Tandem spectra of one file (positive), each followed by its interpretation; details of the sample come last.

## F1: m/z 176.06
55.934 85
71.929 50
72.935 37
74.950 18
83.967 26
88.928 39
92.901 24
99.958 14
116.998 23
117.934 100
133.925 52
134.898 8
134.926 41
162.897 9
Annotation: Reads as inorganic or metal-containing ion. Observed at 19.9 min.

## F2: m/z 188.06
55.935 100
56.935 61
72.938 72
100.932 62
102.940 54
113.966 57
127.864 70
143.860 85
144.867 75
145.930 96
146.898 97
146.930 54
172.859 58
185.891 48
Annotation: Reads as inorganic or metal-containing ion. This scan alone may not settle the call. Observed at 19.9 min.

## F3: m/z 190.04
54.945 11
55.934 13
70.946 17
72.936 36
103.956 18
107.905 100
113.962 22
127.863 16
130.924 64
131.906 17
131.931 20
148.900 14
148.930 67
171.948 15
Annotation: Reads as inorganic or metal-containing ion. Observed at 19.9 min.

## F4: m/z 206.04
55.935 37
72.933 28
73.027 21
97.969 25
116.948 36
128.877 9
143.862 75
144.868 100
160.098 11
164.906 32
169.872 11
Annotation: Reads as inorganic or metal-containing ion. Observed at 19.9 min.

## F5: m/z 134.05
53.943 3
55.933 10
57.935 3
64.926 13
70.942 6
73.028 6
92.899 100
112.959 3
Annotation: Reads as inorganic or metal-containing ion. Observed at 19.9 min.

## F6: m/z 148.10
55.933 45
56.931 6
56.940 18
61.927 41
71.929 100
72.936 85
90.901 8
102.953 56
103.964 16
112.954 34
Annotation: Reads as inorganic or metal-containing ion. Observed at 19.9 min.

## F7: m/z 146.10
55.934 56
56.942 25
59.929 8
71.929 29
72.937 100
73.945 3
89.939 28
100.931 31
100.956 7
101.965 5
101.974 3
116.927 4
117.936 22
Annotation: Reads as inorganic or metal-containing ion. Observed at 19.9 min.

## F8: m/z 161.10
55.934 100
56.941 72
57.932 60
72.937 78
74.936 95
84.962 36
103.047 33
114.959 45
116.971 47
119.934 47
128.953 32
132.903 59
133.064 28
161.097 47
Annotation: Reads as inorganic or metal-containing ion. Observed at 19.9 min.

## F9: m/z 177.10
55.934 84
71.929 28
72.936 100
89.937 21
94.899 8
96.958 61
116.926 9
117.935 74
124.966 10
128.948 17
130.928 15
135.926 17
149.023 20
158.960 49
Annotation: Reads as inorganic or metal-containing ion. Observed at 19.9 min.

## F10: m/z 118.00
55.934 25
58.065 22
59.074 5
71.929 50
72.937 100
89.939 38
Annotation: Reads as inorganic or metal-containing ion. Observed at 19.9 min.

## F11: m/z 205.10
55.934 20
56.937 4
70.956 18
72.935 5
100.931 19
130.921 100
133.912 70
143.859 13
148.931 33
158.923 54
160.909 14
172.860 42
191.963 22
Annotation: Reads as inorganic or metal-containing ion. This scan alone may not settle the call. Observed at 19.9 min.

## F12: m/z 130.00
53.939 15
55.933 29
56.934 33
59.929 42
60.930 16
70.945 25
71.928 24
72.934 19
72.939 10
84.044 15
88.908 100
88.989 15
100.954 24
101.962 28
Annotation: Reads as inorganic or metal-containing ion. Observed at 19.9 min.

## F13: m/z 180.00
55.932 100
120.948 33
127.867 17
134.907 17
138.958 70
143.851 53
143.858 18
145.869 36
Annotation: Reads as inorganic or metal-containing ion. This scan alone may not settle the call. Observed at 19.9 min.

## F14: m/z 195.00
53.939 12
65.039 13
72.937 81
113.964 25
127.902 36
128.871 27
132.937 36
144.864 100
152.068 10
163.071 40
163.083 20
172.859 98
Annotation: Reads as inorganic or metal-containing ion. This scan alone may not settle the call. Observed at 19.9 min.

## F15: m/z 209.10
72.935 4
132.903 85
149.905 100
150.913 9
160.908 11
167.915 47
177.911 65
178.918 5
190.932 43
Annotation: Reads as inorganic or metal-containing ion. Observed at 19.9 min.

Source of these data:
Species: Mus musculus
Mass spectrometer: ABI Sciex 5600 TripleTOF
This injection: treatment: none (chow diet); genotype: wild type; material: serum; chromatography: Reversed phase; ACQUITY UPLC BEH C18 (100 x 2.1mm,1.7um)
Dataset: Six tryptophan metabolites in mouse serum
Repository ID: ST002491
